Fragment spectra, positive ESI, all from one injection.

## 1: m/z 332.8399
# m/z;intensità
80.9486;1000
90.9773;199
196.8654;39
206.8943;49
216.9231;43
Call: Likely inorganic or metal-containing ion. Confidence 0.80. Retention 0.8 min. Collision energy 27.5.

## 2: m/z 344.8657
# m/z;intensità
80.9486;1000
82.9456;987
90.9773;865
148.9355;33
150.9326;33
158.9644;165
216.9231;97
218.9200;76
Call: Likely inorganic or metal-containing ion. Confidence 0.80. Retention 0.8 min. Collision energy 27.5.

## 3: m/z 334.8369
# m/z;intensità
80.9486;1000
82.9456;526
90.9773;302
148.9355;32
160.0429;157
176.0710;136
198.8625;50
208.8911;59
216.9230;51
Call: Likely inorganic or metal-containing ion. Confidence 0.80. Retention 0.8 min. Collision energy 27.5.

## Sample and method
Sample origin: Homo sapiens
Mass spectrometer: Thermo Q Exactive Orbitrap
Preparation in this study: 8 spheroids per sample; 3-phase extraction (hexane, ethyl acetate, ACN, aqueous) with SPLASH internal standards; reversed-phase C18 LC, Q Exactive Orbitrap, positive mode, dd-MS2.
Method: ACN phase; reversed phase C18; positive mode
Extract: ACN phase
Strain: TERT-hWA
Treatment: adipogenic differentiation cocktail
Material: Adipocyte spheroids
Time: day 12
Study: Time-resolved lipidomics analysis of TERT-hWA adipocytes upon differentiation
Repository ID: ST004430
